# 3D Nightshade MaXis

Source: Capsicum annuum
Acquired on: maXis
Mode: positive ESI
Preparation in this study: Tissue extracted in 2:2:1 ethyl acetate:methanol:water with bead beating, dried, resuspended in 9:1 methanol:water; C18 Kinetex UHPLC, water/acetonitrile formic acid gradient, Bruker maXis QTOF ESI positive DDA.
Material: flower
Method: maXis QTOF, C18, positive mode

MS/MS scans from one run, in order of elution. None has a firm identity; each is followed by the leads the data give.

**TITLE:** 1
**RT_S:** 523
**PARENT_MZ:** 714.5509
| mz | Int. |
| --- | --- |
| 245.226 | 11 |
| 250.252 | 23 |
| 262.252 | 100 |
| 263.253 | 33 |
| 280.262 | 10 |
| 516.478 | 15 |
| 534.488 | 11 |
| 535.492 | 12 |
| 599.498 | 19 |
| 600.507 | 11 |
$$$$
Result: Unknown.

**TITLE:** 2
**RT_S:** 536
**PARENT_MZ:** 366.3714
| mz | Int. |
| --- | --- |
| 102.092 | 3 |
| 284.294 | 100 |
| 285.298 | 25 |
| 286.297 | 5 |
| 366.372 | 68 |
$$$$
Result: Composition C24H48NO+; not identified further. This scan alone may not settle the call.

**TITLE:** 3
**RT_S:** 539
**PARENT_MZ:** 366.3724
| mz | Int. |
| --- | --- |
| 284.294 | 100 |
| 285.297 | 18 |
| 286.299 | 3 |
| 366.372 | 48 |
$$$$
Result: Composition C24H48NO+; not identified further.

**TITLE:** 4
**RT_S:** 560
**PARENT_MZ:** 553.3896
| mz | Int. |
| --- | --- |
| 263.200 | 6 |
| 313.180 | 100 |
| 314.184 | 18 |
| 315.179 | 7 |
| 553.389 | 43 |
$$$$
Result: Ion C30H58NaO5S+, likely [M+Na]+ of C30H58O5S; structure open.

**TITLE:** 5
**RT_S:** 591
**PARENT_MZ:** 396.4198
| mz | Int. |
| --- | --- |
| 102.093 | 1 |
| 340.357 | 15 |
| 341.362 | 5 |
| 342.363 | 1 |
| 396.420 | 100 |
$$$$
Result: [M+H]+ of C26H53NO; a weak lead is N-(2-methylpropyl)docosanamide, CCCCCCCCCCCCCCCCCCCCCC(=O)NCC(C)C or something close to it. This scan alone may not settle the call.
Ranked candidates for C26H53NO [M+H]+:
34% N-(2-methylpropyl)docosanamide, CCCCCCCCCCCCCCCCCCCCCC(=O)NCC(C)C
12% N-butyldocosanamide, CCCCCCCCCCCCCCCCCCCCCC(=O)NCCCC
54% none of these
Assigned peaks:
340.357 = C22H46NO+ loss of C4H8
396.420 = C26H54NO+ (precursor)

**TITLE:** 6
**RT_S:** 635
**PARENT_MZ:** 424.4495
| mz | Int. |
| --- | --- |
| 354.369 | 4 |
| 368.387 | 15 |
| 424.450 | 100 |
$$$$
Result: Tentative composition C28H58NO+. This scan alone may not settle the call.

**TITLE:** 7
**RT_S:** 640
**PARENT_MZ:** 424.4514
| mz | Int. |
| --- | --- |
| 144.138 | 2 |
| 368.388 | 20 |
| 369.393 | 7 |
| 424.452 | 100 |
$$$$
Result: Composition C28H58NO+; not identified further.

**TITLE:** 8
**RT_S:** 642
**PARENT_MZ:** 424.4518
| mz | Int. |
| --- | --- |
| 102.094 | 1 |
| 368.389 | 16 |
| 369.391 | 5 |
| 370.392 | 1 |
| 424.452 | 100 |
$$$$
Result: Ion C28H58NO+, likely [M+H]+ of C28H57NO; structure open.
Ranked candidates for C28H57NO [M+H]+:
13% CCCCCCCCCCCCCCCCCCCCCCCC(=O)NCC(C)C (in silico)
87% none of these
Assigned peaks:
368.389 = C24H50NO+ loss of C4H8
424.452 = C28H58NO+ (precursor)
